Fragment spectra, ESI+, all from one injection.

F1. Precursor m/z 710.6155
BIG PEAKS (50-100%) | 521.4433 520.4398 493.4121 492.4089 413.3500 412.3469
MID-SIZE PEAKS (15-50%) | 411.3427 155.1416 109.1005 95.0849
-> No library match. No confident formula. By mass alone: 155.1416 C10H19O+, 109.1005 C8H13+, 95.0849 C7H11+. Retention time: 64.2 min.

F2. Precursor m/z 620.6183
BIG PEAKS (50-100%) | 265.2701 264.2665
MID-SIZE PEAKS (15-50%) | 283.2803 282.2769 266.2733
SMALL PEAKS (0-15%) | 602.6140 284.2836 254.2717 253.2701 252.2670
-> The ion is C41H80NO2+. What was isolated is the M+2 isotope of that ion. Retention time: 64.3 min.

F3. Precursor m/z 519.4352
BIG PEAKS (50-100%) | 519.4365 [C33H59O4+ (precursor)] 109.1004 [C8H13+] 95.0849 [C7H11+]
MID-SIZE PEAKS (15-50%) | 263.2347 [C18H31O+] 183.1727 [C12H23O+] 123.1160 [C9H15+]
SMALL PEAKS (0-15%) | 135.1156 [C10H15+] 121.1003 [C9H13+] 97.1005 [C7H13+] 93.0693 [C7H9+]
-> C33H59O4+; most likely C33H60O5 as [M+H-H2O]+. No structure assigned. Likely class: Glycerolipids. Retention time: 64.3 min.

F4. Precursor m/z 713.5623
BIG PEAKS (50-100%) | 713.5620 [C43H78NaO6+ (precursor)] 491.4059 [C31H55O4+] 411.3434 [C25H47O4+] 109.1004 [C8H13+] 95.0849 [C7H11+]
MID-SIZE PEAKS (15-50%) | 519.4366 [C33H59O4+] 513.3895 183.1725 [C12H23O+] 155.1417 [C10H19O+] 123.1160 [C9H15+]
-> Tentative composition C43H78NaO6+. Retention time: 64.4 min.

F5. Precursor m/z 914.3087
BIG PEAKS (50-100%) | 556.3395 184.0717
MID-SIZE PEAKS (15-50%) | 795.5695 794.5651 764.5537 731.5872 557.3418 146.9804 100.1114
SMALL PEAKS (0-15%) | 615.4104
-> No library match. No confident formula. By mass alone: 100.1114 C6H14N+. Retention time: 64.5 min.

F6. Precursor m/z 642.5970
BIG PEAKS (50-100%) | 292.2971 [C20H38N+]
MID-SIZE PEAKS (15-50%) | 264.2647
SMALL PEAKS (0-15%) | 541.8761 482.2493 383.8415 101.0222 [C4H5O3+] 93.1247 93.0970
-> The ion is C39H80NO5+. Retention time: 64.6 min.

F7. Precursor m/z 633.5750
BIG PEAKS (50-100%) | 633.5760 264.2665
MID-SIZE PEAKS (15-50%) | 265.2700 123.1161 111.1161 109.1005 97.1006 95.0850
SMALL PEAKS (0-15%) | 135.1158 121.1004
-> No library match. No confident formula. By mass alone: 135.1158 C10H15+, 123.1161 C9H15+, 121.1004 C9H13+, 111.1161 C8H15+, 109.1005 C8H13+, 97.1006 C7H13+, 95.0850 C7H11+. Retention time: 64.7 min.

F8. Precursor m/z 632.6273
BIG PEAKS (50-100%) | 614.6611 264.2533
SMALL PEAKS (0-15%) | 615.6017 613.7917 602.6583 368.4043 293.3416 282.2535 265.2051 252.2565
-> The ion is C42H82NO2+. A better scan would help confirm this. Some main peaks are unassigned, so the spectrum may be mixed. Retention time: 64.8 min.

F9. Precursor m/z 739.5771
BIG PEAKS (50-100%) | 739.5776 [C45H80NaO6+ (precursor)]
MID-SIZE PEAKS (15-50%) | 539.4029 [C33H56NaO4+] 517.4204 489.3889 439.3750 [C27H51O4+] 264.2659 135.1153 [C10H15+] 121.1004 [C9H13+] 109.1005 [C8H13+] 95.0849 [C7H11+]
-> Tentative composition C45H80NaO6+. Retention time: 64.8 min.

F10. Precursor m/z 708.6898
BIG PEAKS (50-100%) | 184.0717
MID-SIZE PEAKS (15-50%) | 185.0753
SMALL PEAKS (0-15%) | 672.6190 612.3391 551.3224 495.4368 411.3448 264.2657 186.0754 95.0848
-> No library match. No confident formula. By mass alone: 95.0848 C7H11+. Retention time: 65.1 min.

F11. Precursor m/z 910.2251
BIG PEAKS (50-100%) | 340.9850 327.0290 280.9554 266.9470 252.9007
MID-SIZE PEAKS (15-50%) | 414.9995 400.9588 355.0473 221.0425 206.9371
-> Likely siloxane background ion. A better scan would help confirm this. Retention time: 65.3 min.

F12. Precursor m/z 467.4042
BIG PEAKS (50-100%) | 467.4054 [C29H55O4+ (precursor)] 109.1004 [C8H13+] 95.0849 [C7H11+]
MID-SIZE PEAKS (15-50%) | 211.2036 [C14H27O+] 183.1726 [C12H23O+] 123.1159 [C9H15+] 97.1005 [C7H13+]
SMALL PEAKS (0-15%) | 165.1624 [C12H21+] 137.1311 [C10H17+] 111.1161 [C8H15+]
-> Tentative composition C29H55O4+. Retention time: 65.3 min.

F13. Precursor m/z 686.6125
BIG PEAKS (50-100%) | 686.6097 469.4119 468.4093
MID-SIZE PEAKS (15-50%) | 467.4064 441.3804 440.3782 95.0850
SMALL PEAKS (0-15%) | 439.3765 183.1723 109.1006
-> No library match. No confident formula. By mass alone: 109.1006 C8H13+, 95.0850 C7H11+. Retention time: 65.3 min.

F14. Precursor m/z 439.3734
BIG PEAKS (50-100%) | 109.1005 [C8H13+] 95.0850 [C7H11+]
MID-SIZE PEAKS (15-50%) | 183.1728 [C12H23O+] 123.1161 [C9H15+]
SMALL PEAKS (0-15%) | 439.3761 [C27H51O4+ (precursor)] 327.0755 165.1626 [C12H21+] 155.1419 [C10H19O+] 137.1315 [C10H17+] 97.1005 [C7H13+]
-> Tentative composition C27H51O4+. Retention time: 65.3 min.

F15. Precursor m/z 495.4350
BIG PEAKS (50-100%) | 495.4361 [C31H59O4+ (precursor)] 95.0848 [C7H11+]
MID-SIZE PEAKS (15-50%) | 211.2038 [C14H27O+] 123.1158 [C9H15+] 109.1003 [C8H13+]
SMALL PEAKS (0-15%) | 439.1991 183.1724 [C12H23O+] 137.1313 [C10H17+] 111.1160 [C8H15+] 97.1004 [C7H13+]
-> Tentative composition C31H59O4+. Retention time: 65.4 min.

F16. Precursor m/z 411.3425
BIG PEAKS (50-100%) | 411.3438 [C25H47O4+ (precursor)] 95.0849 [C7H11+]
MID-SIZE PEAKS (15-50%) | 183.1729 [C12H23O+] 155.1418 [C10H19O+] 137.1314 [C10H17+] 109.1005 [C8H13+]
SMALL PEAKS (0-15%) | 165.1626 [C12H21+] 123.1160 [C9H15+] 97.1006 [C7H13+]
-> Tentative composition C25H47O4+. Retention time: 65.4 min.

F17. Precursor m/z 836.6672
BIG PEAKS (50-100%) | 491.4149
MID-SIZE PEAKS (15-50%) | 819.6792 647.5035
SMALL PEAKS (0-15%) | 777.6262 539.3597 517.4237 [C36H55NO+•] 492.0420 476.3924 [C26H54NO6+] 311.1910 293.2082
-> The ion is C53H90NO6+. Likely class: Glycerolipids. A better scan would help confirm this. Retention time: 65.6 min.

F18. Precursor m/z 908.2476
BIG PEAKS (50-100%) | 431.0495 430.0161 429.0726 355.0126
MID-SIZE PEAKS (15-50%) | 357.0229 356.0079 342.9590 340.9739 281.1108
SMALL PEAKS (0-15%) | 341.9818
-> Likely siloxane background ion. A better scan would help confirm this. Retention time: 65.6 min.

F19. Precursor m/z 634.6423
BIG PEAKS (50-100%) | 634.6450 [C42H84NO2+ (precursor)] 368.3862 [C24H50NO+]
MID-SIZE PEAKS (15-50%) | 284.2929 [C18H38NO+] 266.2824 [C18H36N+]
SMALL PEAKS (0-15%) | 617.6391 616.6356 [C42H82NO+] 369.3898 285.2962 109.1006 [C8H13+] 95.0851 [C7H11+]
-> A weak lead: Cer 42:0;O2, C42H85NO3, [M+H-H2O]+. Retention time: 65.7 min.

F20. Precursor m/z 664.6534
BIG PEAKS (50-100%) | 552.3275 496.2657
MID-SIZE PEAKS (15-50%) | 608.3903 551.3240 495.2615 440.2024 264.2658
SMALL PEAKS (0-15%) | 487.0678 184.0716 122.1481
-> Tentative composition C43H86NO3+. Some main peaks are unassigned, so the spectrum may be mixed. Retention time: 65.9 min.

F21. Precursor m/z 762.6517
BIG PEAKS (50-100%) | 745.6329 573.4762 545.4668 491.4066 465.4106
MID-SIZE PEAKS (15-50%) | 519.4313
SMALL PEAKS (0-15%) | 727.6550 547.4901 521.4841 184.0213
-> The ion is C47H88NO6+. A better scan would help confirm this. Retention time: 66.0 min.

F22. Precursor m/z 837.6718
BIG PEAKS (50-100%) | 655.6138
MID-SIZE PEAKS (15-50%) | 184.0717 146.9806 [C2H5NaO4P+]
SMALL PEAKS (0-15%) | 779.6071 654.6097 [C42H81NNaO2+] 615.6219 121.1003 [C9H13+] 109.1003 [C8H13+] 95.0849 [C7H11+] 93.0693 [C7H9+]
-> The ion is C47H95N2NaO6P+. Retention time: 66.0 min.

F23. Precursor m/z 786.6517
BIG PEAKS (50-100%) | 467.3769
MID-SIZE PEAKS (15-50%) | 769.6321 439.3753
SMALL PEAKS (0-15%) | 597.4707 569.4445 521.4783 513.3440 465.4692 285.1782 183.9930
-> Tentative composition C49H88NO6+. A better scan would help confirm this. Retention time: 66.2 min.

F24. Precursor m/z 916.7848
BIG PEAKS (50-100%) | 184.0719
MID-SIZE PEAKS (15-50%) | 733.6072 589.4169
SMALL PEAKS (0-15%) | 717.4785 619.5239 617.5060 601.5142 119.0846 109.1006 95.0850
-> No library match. No confident formula. By mass alone: 119.0846 C9H11+, 109.1006 C8H13+, 95.0850 C7H11+. Retention time: 66.2 min.

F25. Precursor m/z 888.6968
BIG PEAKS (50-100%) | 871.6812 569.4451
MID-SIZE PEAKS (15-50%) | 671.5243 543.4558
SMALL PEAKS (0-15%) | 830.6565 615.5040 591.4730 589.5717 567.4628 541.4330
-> Tentative composition C57H94NO6+. A better scan would help confirm this. Retention time: 66.2 min.

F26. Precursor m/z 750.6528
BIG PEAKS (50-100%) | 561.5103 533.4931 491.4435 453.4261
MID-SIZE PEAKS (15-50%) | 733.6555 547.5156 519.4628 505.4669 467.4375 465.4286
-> Tentative composition C46H88NO6+. Retention time: 66.5 min.

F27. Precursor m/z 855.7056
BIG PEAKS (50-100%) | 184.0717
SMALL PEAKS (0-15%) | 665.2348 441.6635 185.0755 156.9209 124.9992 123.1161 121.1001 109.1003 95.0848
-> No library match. No confident formula. By mass alone: 123.1161 C9H15+, 121.1001 C9H13+, 95.0848 C7H11+. Retention time: 66.6 min.

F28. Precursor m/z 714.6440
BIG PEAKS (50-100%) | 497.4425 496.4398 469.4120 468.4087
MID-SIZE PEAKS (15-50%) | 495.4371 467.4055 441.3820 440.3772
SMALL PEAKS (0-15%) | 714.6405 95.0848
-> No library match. No confident formula. By mass alone: 95.0848 C7H11+. Retention time: 66.7 min.

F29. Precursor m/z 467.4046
BIG PEAKS (50-100%) | 467.4052 [C29H55O4+ (precursor)] 109.1004 [C8H13+] 95.0849 [C7H11+]
MID-SIZE PEAKS (15-50%) | 183.1727 [C12H23O+] 123.1159 [C9H15+] 97.1005 [C7H13+]
SMALL PEAKS (0-15%) | 211.2037 [C14H27O+] 165.1620 [C12H21+] 137.1313 [C10H17+] 111.1160 [C8H15+]
-> Tentative composition C29H55O4+. Likely class: Glycerolipids. Retention time: 66.7 min.

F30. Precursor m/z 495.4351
BIG PEAKS (50-100%) | 495.4366 [C31H59O4+ (precursor)] 109.1004 [C8H13+] 95.0849 [C7H11+]
MID-SIZE PEAKS (15-50%) | 211.2037 [C14H27O+] 183.1727 [C12H23O+] 123.1160 [C9H15+] 97.1006 [C7H13+]
SMALL PEAKS (0-15%) | 239.2353 [C16H31O+] 137.1314 [C10H17+] 111.1161 [C8H15+]
-> Tentative composition C31H59O4+. Retention time: 66.7 min.

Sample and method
Species: Mus musculus
Study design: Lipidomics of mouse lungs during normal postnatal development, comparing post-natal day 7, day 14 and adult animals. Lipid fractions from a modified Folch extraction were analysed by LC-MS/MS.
Sample: strain: C57BL/6J; material: lung; method: LC-MS/MS lipidomics, HSS T3 column, Velos Orbitrap, positive mode
Title: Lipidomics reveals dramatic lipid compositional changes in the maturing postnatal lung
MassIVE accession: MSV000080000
